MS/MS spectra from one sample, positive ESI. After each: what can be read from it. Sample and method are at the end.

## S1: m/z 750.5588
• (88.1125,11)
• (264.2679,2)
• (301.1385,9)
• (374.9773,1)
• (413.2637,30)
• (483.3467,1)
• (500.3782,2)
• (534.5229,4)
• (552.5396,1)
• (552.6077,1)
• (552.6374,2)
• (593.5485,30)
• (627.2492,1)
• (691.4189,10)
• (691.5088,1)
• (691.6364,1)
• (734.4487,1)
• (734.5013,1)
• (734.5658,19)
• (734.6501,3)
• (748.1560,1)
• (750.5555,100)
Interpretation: Candidate ion formulas, none certain: C40H81NO9P+ (70% of fragment height). Low-mass fragments fit 88.1125 C5H14N+. RT 450 s.

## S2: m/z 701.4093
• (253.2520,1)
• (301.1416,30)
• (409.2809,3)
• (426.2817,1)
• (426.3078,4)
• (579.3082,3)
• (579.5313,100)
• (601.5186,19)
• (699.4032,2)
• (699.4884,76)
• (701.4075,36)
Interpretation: Best ion formula, uncertain: C42H63KO4P+. Another ion of the same compound would help confirm this. Much of the strong signal is not assigned to this ion. RT 456 s.

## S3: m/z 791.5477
• (129.1025,12) C6H13N2O+
• (184.0735,100) C5H15NO4P+
• (185.0752,6)
• (580.5361,9)
• (736.5430,3)
• (751.5576,62)
• (765.5692,49)
• (788.0910,2)
• (788.1710,2)
• (791.5366,10)
Interpretation: A weak lead: PS 35:2, C41H76NO10P, [M+NH4]+. This scan alone may not settle the call. (p = 0.60). RT 457 s.

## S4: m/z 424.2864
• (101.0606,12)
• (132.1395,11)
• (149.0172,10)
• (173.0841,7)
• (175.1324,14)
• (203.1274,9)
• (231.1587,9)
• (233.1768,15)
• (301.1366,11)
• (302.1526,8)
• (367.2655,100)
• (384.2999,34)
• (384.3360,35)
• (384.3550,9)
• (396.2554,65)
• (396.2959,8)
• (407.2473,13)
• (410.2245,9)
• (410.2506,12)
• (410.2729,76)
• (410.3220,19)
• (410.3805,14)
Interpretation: Neutral losses: C2H4 to 396.2554. Low-mass fragments fit 132.1395 C7H18NO+, 101.0606 C5H9O2+. RT 459 s.

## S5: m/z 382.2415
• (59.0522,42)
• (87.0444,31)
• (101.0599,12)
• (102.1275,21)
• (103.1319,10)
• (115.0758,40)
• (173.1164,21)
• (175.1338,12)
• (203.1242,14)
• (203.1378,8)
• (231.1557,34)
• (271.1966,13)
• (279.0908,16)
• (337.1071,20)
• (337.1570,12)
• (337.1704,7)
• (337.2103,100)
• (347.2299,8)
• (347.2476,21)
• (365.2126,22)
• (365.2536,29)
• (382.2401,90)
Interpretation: Neutral losses: NH3 to 365.2126. Low-mass fragments fit 102.1275 C6H16N+, 87.0444 C4H7O2+. RT 461 s.

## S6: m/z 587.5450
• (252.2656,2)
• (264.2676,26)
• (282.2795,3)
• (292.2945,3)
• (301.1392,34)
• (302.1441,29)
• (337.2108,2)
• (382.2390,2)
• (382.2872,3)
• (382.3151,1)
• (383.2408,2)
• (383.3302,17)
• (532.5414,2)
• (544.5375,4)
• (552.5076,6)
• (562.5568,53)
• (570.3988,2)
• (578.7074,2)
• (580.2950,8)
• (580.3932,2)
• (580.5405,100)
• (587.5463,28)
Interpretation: Best ion formula, uncertain: C36H72N2NaO2+. Another ion of the same compound would help confirm this. Much of the strong signal is not assigned to this ion. RT 462 s.

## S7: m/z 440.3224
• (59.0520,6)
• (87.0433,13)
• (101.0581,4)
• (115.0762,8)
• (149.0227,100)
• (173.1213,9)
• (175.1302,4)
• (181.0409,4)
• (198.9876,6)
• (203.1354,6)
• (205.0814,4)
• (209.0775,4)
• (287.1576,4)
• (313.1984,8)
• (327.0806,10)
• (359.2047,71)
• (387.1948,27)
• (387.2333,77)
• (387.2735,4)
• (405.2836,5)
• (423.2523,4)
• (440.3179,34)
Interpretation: Low-mass fragments fit 115.0762 C6H11O2+, 87.0433 C4H7O2+. RT 469 s.

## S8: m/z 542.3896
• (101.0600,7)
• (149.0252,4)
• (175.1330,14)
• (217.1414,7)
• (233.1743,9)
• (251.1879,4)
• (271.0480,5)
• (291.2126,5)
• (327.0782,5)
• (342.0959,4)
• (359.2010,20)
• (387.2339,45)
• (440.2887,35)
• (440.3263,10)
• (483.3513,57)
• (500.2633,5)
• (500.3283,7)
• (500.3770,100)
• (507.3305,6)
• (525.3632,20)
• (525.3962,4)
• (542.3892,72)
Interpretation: Neutral losses: NH3 to 525.3632, C2H2O to 500.3770. RT 469 s.

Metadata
Organism or sample type: Mus musculus
Method: QTOF positive mode
Material: lipid standards
Run type: standard
Project: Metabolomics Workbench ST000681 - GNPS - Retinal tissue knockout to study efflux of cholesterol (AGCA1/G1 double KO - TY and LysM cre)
